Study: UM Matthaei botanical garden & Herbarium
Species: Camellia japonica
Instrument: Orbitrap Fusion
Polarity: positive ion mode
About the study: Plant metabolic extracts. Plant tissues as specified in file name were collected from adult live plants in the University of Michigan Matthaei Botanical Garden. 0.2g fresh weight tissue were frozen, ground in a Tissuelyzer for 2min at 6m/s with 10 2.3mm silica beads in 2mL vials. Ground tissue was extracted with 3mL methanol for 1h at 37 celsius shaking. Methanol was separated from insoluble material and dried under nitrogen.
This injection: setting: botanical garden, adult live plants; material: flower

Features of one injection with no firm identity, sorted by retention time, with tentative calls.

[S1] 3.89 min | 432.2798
415.2539 24 (C18H39O10+ loss of NH3); 371.2271 2; 283.1756 3; 221.1379 5 (C10H21O5+ (*CCOCCOCCOCCOCCO)); 177.1120 28 (C8H17O4+ (*CCOCCOCCOCCO)); 133.0859 96 (C6H13O3+ (*CCOCCOCCO)); 131.0701 3; 107.0705 3; 89.0601 100 (C4H9O2+ (*CCOCCO)); 87.0445 7 (C4H7O2+)
[M+NH4]+ of C18H38O10, probably Nonaethylene glycol, OCCOCCOCCOCCOCCOCCOCCOCCOCCO. Class: Organooxygen compounds. Confidence 0.88.
Structure candidates for C18H38O10 [M+NH4]+, most likely first: Nonaethylene glycol, OCCOCCOCCOCCOCCOCCOCCOCCOCCO, p=88%; other, p=12%

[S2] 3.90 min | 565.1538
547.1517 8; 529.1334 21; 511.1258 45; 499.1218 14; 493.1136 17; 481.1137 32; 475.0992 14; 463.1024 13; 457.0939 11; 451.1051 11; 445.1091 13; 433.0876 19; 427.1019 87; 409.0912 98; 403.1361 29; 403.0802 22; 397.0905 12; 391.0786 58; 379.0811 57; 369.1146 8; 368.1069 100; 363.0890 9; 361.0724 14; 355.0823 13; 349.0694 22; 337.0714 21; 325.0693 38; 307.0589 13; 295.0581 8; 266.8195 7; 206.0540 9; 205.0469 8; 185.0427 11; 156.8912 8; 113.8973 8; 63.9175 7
Ion formula C26H29O14+; adduct and structure open.

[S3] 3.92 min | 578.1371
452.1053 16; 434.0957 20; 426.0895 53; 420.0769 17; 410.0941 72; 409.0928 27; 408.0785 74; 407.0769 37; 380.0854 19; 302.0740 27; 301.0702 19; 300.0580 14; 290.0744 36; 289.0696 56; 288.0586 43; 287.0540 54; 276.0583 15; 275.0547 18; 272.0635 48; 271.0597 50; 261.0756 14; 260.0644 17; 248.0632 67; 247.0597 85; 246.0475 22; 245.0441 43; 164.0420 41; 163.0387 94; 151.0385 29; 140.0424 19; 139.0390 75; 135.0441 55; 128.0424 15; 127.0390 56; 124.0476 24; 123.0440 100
Small ions: 139.0390 C7H7O3+, 127.0390 C6H7O3+, 123.0440 C7H7O2+. No formula scored well. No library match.

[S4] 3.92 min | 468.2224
235.0956 2; 223.0958 4; 211.0961 3; 210.0885 16 (C11H14O4+•); 209.0809 10 (C11H13O4+); 197.0809 26 (C10H13O4+); 193.0857 100 (C11H13O3+); 182.0936 2; 179.0700 28 (C10H11O3+); 177.0542 3; 173.0604 2; 167.0701 7 (C9H11O3+); 161.0595 52 (C10H9O2+); 154.0215 21; 153.0180 43 (C7H5O4+); 133.0646 4 (C9H9O+); 62.0606 2
Tentatively COc1cc(CC(O)C(CO)Oc2c(OC)cc(C=CCO)cc2OC)cc(OC)c1O or a related isomer (C23H30O9, [M+NH4]+). Confidence 0.50.
Structure candidates for C23H30O9 [M+NH4]+, most likely first: COc1cc(C(OC)C(CO)Oc2c(OC)cc(C=CCO)cc2OC)cc(OC)c1O (in silico), p=5%; COc1cc(CC(O)C(CO)Oc2c(OC)cc(C=CCO)cc2OC)cc(OC)c1O, p=4%; COCC=Cc1cc(OC)c(OC(CO)C(O)c2cc(OC)c(O)c(OC)c2)c(OC)c1 (in silico), p=4%; other, p=87%

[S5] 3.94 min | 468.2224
223.0962 4 (C12H15O4+); 210.0885 16 (C11H14O4+•); 209.0806 9 (C11H13O4+); 197.0806 22 (C10H13O4+); 193.0858 100 (C11H13O3+); 192.0779 2; 182.0934 2; 179.0701 23 (C10H11O3+); 177.0543 4; 167.0701 5 (C9H11O3+); 161.0596 49 (C10H9O2+); 153.0180 3; 133.0648 3; 62.0608 2
Tentatively COc1cc(CC(O)C(CO)Oc2c(OC)cc(C=CCO)cc2OC)cc(OC)c1O or a related isomer (C23H30O9, [M+NH4]+). Confidence 0.50.
Structure candidates for C23H30O9 [M+NH4]+, most likely first: COc1cc(C(OC)C(CO)Oc2c(OC)cc(C=CCO)cc2OC)cc(OC)c1O (in silico), p=5%; COc1cc(CC(O)C(CO)Oc2c(OC)cc(C=CCO)cc2OC)cc(OC)c1O, p=4%; COCC=Cc1cc(OC)c(OC(CO)C(O)c2cc(OC)c(O)c(OC)c2)c(OC)c1 (in silico), p=4%; other, p=87%

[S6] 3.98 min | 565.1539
547.1432 19 (C26H27O13+ loss of H2O); 529.1334 35 (C26H25O12+ loss of 2 H2O); 511.1236 64 (C26H23O11+ loss of 3 H2O); 499.1235 23 (C25H23O11+ loss of CH6O3); 493.1128 36 (C26H21O10+ loss of H8O4); 481.1113 35; 475.1024 21 (C26H19O9+ loss of H10O5); 469.1130 35 (C24H21O10+ loss of C2H8O4); 463.1024 12 (C25H19O9+); 457.1092 25; 451.1020 31 (C24H19O9+); 447.1043 3; 445.1042 20; 439.1031 20 (C23H19O9+); 433.0907 31 (C24H17O8+); 427.1021 75 (C22H19O9+); 421.0898 20; 415.1030 13 (C21H19O9+); 409.0911 89; 405.0936 4; 403.0814 19 (C23H15O7+); 397.0911 56 (C21H17O8+); 391.0802 54; 379.0809 100; 373.0685 9; 368.1078 3; 367.0810 6 (C20H15O7+); 363.0873 5; 361.0698 12; 355.0810 18 (C19H15O7+); 351.0868 5 (C20H15O6+); 349.0703 33; 337.0696 29 (C19H13O6+); 325.0702 49 (C18H13O6+); 307.0592 24 (C18H11O5+); 295.0600 21 (C17H11O5+)
Ion formula C26H29O14+; adduct and structure open. Class: Flavonoids. Confidence 1.00.

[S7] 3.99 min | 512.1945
373.1634 5 (C21H25O6+); 361.1639 17 (C20H25O6+); 343.1525 7; 341.1384 6 (C20H21O5+); 329.1374 2; 317.1379 7 (C18H21O5+); 315.1211 3; 285.1110 3; 223.0422 5 (C11H11O3S+); 219.1008 3; 209.0806 25 (C11H13O4+); 207.1014 100 (C12H15O3+); 193.0856 3; 192.0780 6; 191.0699 16 (C11H11O3+); 189.0908 44 (C12H13O2+); 181.0857 24 (C10H13O3+); 180.0778 2; 179.0700 3; 177.0546 7 (C10H9O3+); 175.0750 3; 167.0701 19 (C9H11O3+); 163.0752 12 (C10H11O2+); 161.0961 2; 161.0595 19 (C10H9O2+); 149.0594 3
Ion formula probably C24H34NO9S+. Confidence 0.79.

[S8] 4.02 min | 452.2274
377.3868 4; 373.1611 5; 361.1629 18; 343.1543 5 (C20H23O5+); 341.1385 12 (C20H21O5+); 317.1364 5; 257.2141 3; 209.0805 32 (C11H13O4+); 207.1014 100 (C12H15O3+); 192.0783 14 (C11H12O3+•); 191.0697 19 (C11H11O3+); 189.0907 38 (C12H13O2+); 181.0856 35 (C10H13O3+); 179.0706 5 (C10H11O3+); 177.0547 8 (C10H9O3+); 175.0737 4; 167.0699 21 (C9H11O3+); 163.0751 21 (C10H11O2+); 163.0390 3; 161.0599 22 (C10H9O2+); 83.0154 3; 80.1095 3
Likely formula C23H30O8 ([M+NH4]+, ion C23H34NO8+). Confidence 0.74.
